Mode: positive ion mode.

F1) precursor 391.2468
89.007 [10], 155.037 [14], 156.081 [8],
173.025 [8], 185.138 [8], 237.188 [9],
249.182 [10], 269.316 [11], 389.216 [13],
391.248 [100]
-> Tentative composition C21H36NaO5+. This ion alone may not settle the call. Elutes at 405 s.

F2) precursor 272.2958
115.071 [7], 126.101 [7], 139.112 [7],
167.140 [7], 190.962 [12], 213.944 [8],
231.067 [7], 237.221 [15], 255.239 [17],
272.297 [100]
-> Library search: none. No formula scored well. Elutes at 412 s.

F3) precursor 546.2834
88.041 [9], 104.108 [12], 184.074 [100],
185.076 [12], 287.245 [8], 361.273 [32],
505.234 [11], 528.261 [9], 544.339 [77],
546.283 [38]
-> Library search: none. No formula scored well. Fragments with one fitting formula: 104.108 C5H14NO+. Elutes at 413 s.

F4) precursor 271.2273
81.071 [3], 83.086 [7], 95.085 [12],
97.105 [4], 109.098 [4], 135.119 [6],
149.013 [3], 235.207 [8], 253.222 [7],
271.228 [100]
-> Composition C16H31O3+; not identified further. Elutes at 426 s.

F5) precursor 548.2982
140.069 [10], 173.023 [13], 184.074 [100] (C5H15NO4P+),
363.290 [73] (C23H39O3+), 364.305 [13], 376.281 [10],
473.198 [27], 530.295 [16], 546.355 [53],
548.297 [59] (C26H47NO9P+ precursor)
-> Likely formula C26H46NO9P ([M+H]+, ion C26H47NO9P+). Likely class: Glycerophospholipids. Elutes at 430 s.

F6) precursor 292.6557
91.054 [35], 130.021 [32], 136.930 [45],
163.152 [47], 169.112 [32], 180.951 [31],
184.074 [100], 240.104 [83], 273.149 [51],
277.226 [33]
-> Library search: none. No formula scored well. Elutes at 438 s.

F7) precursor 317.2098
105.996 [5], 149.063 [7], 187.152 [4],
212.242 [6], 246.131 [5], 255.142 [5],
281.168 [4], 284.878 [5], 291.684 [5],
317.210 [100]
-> Composition C18H30NaO3+; not identified further. This ion alone may not settle the call. Elutes at 442 s.

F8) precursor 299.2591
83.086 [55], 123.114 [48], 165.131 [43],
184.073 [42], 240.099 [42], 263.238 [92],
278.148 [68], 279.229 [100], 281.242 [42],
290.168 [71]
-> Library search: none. No formula scored well. Losses from the precursor: 2 H2O to 263.238. Fragments with one fitting formula: 83.086 C6H11+. Elutes at 450 s.

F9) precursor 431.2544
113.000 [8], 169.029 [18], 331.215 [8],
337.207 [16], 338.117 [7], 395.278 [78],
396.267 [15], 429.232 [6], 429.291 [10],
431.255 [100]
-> Tentative composition C22H40O6P+. This ion alone may not settle the call. Much of the strong signal is not assigned to this ion. Elutes at 467 s.

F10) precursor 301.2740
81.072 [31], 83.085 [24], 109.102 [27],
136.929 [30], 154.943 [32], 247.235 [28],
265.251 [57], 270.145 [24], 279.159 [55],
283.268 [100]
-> Tentative composition C18H37O3+. Much of the strong signal is not assigned to this ion. Elutes at 472 s.

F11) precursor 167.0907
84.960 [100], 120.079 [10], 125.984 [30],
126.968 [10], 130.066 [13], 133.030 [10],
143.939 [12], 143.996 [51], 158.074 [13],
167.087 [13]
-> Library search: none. No formula scored well. Elutes at 504 s.

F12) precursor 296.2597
83.086 [40] (C6H11+), 85.099 [19], 121.100 [17],
135.119 [19], 181.161 [23], 185.157 [15],
219.210 [53], 237.221 [97] (C16H29O+), 255.232 [100] (C16H31O2+),
256.226 [15]
-> Tentative composition C18H34NO2+. This ion alone may not settle the call. Elutes at 553 s.

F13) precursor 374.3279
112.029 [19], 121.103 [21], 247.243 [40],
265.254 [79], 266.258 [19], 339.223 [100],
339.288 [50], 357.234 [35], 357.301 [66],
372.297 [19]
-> Composition C21H44NO4+; not identified further. Elutes at 574 s.

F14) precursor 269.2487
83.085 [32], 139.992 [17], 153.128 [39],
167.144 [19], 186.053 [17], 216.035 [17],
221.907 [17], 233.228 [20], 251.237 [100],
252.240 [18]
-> Composition C17H33O2+; not identified further. Much of the strong signal is not assigned to this ion. Elutes at 583 s.

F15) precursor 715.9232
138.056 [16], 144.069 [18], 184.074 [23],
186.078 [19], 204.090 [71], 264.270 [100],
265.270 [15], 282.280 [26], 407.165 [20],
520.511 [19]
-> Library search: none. No formula scored well. Fragments with one fitting formula: 138.056 C7H8NO2+. Elutes at 634 s.

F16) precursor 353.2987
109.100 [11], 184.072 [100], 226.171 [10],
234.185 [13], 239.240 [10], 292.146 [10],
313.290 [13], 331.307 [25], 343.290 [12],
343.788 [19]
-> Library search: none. No formula scored well. Elutes at 639 s.

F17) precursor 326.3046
85.093 [7], 89.060 [7], 123.118 [6] (C9H15+),
125.095 [9], 267.266 [27], 268.272 [8],
285.280 [100] (C18H37O2+), 286.289 [16], 303.287 [23],
304.286 [8]
-> Tentative composition C20H40NO2+. Elutes at 661 s.
Candidates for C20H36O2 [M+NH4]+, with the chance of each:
- Sclareol, C=CC(C)(O)CCC1C(C)(O)CCC2C(C)(C)CCCC21C: 0.26
- none of these: 0.74

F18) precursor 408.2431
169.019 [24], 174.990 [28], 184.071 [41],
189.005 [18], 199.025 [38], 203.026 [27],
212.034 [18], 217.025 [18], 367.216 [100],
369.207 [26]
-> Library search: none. No formula scored well. Elutes at 667 s.

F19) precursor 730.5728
184.073 [100] (C5H15NO4P+), 264.270 [15] (C18H34N+), 282.279 [37] (C18H36NO+),
300.290 [9] (C18H38NO2+), 554.517 [24] (C34H68NO4+), 572.527 [76],
573.536 [9] (C35H74O3P+), 589.557 [20] (C39H73O3+), 728.525 [8],
730.570 [11] (C41H81NO7P+ precursor)
-> Tentative composition C41H81NO7P+. This scan alone may not settle the call. Elutes at 691 s.

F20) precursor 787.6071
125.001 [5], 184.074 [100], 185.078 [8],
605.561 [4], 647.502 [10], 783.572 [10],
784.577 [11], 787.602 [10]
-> Composition C44H85NO8P+; not identified further. Likely class: Glycerophospholipids. What was isolated is the M+1 isotope of that ion. Elutes at 725 s.

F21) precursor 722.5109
184.075 [100] (C12H10NO+), 185.081 [12], 359.263 [69] (C26H33N+•),
360.266 [11], 364.259 [20], 365.265 [12],
484.287 [10], 719.570 [36], 720.559 [19],
722.508 [35] (C41H73NO7P+ precursor)
-> Tentative composition C41H73NO7P+. Likely class: Glycerophospholipids. Elutes at 764 s.

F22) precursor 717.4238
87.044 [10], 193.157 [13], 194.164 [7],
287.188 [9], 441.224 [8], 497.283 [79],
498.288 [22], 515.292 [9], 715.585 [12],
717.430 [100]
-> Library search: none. No formula scored well. Fragments with one fitting formula: 87.044 C4H7O2+. Elutes at 788 s.

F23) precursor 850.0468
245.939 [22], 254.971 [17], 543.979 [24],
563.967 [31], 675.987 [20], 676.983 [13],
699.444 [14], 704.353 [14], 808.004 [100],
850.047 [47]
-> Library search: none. No formula scored well. Losses from the precursor: C3H6 to 808.004. Elutes at 897 s.

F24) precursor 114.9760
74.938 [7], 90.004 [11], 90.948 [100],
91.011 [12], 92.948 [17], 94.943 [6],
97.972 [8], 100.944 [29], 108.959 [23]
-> Reads as inorganic or metal-containing ion. Elutes at 900 s.

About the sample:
Organism: Mus musculus
MS platform: maXis
Run details: treatment: poly I:C, Streptococcus; material: small intestine
Data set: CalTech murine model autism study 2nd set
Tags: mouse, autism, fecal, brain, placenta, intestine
